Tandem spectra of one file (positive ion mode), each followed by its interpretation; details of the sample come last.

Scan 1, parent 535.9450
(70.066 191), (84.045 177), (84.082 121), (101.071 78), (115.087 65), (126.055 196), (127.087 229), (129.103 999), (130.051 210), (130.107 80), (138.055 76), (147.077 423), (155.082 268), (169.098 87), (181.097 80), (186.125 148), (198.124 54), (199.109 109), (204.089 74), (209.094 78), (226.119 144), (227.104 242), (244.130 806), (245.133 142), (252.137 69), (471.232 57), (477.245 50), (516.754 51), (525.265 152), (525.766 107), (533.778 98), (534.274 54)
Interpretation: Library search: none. No formula scored well. Low-mass fragments fit 130.051 C5H8NO3+, 115.087 C5H11N2O+, 101.071 C4H9N2O+, 84.082 C5H10N+, 84.045 C4H6NO+, 70.066 C4H8N+. Commonly read as 84.045 (glutamate or glutamine fragment), 70.066 (proline immonium), though other structures fit. Eluted at 0.8 min.

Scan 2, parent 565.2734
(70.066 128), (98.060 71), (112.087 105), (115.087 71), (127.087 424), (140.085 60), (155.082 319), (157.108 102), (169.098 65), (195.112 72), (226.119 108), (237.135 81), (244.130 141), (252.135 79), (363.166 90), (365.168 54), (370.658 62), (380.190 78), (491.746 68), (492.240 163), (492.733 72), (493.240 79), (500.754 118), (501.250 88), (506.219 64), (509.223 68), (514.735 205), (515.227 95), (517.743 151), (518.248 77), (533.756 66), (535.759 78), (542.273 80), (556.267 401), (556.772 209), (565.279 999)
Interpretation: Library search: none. No formula scored well. Low-mass fragments fit 115.087 C5H11N2O+, 70.066 C4H8N+. Commonly read as 70.066 (proline immonium), though other structures fit. Eluted at 1.5 min.

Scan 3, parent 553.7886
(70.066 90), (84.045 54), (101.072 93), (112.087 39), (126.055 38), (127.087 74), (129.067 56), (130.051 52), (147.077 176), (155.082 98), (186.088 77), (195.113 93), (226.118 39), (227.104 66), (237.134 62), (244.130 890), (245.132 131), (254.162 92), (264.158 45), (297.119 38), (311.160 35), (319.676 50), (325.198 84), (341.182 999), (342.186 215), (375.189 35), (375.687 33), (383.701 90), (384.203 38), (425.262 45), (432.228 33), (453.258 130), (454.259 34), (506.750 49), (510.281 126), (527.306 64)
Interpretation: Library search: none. No formula scored well. Low-mass fragments fit 101.072 C4H9N2O+, 84.045 C4H6NO+, 70.066 C4H8N+. Eluted at 1.5 min.

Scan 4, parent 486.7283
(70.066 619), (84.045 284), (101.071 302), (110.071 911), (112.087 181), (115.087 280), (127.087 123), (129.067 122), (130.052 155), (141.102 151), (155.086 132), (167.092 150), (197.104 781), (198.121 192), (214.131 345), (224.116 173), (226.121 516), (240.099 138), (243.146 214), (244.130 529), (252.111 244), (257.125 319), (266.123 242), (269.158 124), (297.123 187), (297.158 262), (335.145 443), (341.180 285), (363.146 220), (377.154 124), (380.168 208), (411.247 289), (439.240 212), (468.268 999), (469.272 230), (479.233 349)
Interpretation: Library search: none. No formula scored well. Low-mass fragments fit 115.087 C5H11N2O+, 101.071 C4H9N2O+, 84.045 C4H6NO+, 70.066 C4H8N+. Commonly read as 84.045 (glutamate or glutamine fragment), 70.066 (proline immonium), though other structures fit. Eluted at 1.9 min.

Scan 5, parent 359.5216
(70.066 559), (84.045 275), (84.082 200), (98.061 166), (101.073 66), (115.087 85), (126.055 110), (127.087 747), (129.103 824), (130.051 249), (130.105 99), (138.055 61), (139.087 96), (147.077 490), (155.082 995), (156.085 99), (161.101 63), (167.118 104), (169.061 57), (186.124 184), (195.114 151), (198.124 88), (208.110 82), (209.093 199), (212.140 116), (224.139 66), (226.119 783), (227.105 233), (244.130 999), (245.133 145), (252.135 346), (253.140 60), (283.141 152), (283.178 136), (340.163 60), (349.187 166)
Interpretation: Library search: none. No formula scored well. Low-mass fragments fit 130.051 C5H8NO3+, 115.087 C5H11N2O+, 101.073 C4H9N2O+, 84.082 C5H10N+, 84.045 C4H6NO+, 70.066 C4H8N+. Commonly read as 84.082 (lysine or pipecolate immonium), 84.045 (glutamate or glutamine fragment), 70.066 (proline immonium), though other structures fit. Eluted at 0.9 min.

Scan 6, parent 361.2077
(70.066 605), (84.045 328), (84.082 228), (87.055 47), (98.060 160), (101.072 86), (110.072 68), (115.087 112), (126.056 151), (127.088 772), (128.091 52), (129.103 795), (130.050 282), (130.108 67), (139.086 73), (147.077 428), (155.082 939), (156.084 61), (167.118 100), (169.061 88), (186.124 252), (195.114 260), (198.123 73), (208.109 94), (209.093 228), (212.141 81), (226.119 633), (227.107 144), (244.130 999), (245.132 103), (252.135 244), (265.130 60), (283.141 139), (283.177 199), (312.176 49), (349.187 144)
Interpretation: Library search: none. No formula scored well. Low-mass fragments fit 130.050 C5H8NO3+, 115.087 C5H11N2O+, 101.072 C4H9N2O+, 84.082 C5H10N+, 84.045 C4H6NO+, 70.066 C4H8N+. Commonly read as 84.082 (lysine or pipecolate immonium), 84.045 (glutamate or glutamine fragment), 70.066 (proline immonium), though other structures fit. Eluted at 0.9 min.

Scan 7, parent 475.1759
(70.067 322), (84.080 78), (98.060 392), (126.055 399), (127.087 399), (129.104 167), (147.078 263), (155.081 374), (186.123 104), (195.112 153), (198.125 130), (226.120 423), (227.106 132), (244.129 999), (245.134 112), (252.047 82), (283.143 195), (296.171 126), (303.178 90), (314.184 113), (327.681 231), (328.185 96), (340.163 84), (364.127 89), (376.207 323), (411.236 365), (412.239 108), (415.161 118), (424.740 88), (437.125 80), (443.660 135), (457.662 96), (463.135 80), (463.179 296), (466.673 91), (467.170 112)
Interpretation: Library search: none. No formula scored well. Low-mass fragments fit 84.080 C5H10N+, 70.067 C4H8N+. Commonly read as 70.067 (proline immonium), though other structures fit. Eluted at 1.6 min.

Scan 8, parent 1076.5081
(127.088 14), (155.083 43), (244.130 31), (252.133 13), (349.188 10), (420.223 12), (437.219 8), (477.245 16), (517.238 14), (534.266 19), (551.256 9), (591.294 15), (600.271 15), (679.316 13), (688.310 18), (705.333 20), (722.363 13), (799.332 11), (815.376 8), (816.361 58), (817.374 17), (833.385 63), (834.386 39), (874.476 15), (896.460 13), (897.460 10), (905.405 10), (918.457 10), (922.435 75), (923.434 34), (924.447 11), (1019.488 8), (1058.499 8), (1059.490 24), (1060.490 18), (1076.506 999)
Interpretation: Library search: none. No formula scored well. Neutral losses: NH3 to 1059.490, H2O to 1058.499. Eluted at 2.3 min.

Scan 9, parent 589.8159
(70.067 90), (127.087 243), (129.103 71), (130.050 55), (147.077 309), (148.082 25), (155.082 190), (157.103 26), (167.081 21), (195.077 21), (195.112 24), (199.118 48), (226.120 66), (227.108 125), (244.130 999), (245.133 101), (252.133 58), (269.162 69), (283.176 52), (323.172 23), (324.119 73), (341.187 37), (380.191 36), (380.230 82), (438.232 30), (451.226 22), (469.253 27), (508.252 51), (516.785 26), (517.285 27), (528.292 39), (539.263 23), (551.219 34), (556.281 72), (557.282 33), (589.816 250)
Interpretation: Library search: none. No formula scored well. Low-mass fragments fit 130.050 C5H8NO3+, 70.067 C4H8N+. Eluted at 2.1 min.

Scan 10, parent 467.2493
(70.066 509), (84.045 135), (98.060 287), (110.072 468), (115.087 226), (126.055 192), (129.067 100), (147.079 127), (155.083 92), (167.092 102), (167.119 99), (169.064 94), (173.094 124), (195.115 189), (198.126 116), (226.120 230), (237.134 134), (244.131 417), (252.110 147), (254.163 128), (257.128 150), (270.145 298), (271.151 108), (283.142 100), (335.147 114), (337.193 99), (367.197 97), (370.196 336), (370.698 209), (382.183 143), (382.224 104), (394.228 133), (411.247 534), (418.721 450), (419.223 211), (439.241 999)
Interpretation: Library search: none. No formula scored well. Low-mass fragments fit 115.087 C5H11N2O+, 84.045 C4H6NO+, 70.066 C4H8N+. Commonly read as 70.066 (proline immonium), though other structures fit. Eluted at 1.3 min.

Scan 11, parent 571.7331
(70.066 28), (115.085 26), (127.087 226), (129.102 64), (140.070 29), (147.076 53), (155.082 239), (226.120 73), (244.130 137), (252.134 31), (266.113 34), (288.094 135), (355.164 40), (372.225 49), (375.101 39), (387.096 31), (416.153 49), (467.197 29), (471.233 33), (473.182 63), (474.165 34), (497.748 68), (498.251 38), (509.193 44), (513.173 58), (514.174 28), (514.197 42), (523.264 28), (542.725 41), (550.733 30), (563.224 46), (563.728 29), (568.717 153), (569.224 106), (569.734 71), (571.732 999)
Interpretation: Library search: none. No formula scored well. Low-mass fragments fit 147.076 C5H11N2O3+, 70.066 C4H8N+. Eluted at 1.9 min.

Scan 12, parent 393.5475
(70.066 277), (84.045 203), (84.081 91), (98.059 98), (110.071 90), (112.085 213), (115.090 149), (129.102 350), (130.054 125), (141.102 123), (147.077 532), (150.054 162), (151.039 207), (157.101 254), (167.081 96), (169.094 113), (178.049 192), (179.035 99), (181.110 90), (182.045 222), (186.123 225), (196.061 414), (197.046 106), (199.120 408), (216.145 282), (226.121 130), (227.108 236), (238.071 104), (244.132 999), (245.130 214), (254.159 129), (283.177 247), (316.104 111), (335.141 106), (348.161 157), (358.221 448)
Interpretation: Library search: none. No formula scored well. Low-mass fragments fit 157.101 C12H13+, 84.081 C5H10N+, 84.045 C4H6NO+, 70.066 C4H8N+. Commonly read as 84.045 (glutamate or glutamine fragment), 70.066 (proline immonium), though other structures fit. Eluted at 1.9 min.

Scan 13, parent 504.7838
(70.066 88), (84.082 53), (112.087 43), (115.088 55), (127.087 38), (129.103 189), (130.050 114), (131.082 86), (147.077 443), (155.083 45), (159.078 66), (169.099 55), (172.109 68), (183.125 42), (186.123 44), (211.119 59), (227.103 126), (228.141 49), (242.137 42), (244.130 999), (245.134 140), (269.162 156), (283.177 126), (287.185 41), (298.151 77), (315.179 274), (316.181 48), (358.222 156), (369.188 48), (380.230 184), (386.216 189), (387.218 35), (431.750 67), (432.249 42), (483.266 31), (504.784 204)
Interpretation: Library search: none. No formula scored well. Low-mass fragments fit 130.050 C5H8NO3+, 115.088 C5H11N2O+, 84.082 C5H10N+, 70.066 C4H8N+. Eluted at 1.1 min.

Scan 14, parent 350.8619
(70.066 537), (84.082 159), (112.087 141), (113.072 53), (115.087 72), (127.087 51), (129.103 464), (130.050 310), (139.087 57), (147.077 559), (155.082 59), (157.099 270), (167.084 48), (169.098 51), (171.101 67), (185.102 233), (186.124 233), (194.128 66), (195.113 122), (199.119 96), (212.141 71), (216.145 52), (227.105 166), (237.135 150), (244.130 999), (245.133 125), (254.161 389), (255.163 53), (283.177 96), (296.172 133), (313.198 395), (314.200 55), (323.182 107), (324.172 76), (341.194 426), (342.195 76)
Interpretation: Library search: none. No formula scored well. Low-mass fragments fit 130.050 C5H8NO3+, 115.087 C5H11N2O+, 113.072 C5H9N2O+, 84.082 C5H10N+, 70.066 C4H8N+. Commonly read as 84.082 (lysine or pipecolate immonium), 70.066 (proline immonium), though other structures fit. Eluted at 1.4 min.

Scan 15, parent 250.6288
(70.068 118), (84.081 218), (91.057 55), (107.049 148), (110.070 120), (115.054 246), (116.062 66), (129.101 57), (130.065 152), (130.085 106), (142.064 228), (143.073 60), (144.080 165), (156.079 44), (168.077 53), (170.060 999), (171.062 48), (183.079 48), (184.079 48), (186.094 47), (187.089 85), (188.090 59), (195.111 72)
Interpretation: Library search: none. No formula scored well. Eluted at 2.3 min.

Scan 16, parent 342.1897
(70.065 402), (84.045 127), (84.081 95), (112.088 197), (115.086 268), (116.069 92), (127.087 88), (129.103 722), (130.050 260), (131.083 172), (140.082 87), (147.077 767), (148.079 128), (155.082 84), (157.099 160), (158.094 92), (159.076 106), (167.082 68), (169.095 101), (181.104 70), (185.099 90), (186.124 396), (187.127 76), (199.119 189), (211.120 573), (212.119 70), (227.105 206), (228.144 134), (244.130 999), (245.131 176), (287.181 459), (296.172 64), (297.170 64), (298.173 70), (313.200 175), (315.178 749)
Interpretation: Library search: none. No formula scored well. Neutral losses: HCN to 315.178. Low-mass fragments fit 130.050 C5H8NO3+, 115.086 C5H11N2O+, 84.081 C5H10N+, 84.045 C4H6NO+, 70.065 C4H8N+. Commonly read as 70.065 (proline immonium), though other structures fit. Eluted at 0.9 min.

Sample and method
Organism or sample type: Homo sapiens
MS platform: maXis
Material: saliva
Time: time point 7
Extract: methanol
Data set: SEED - Saliva Metabolomics
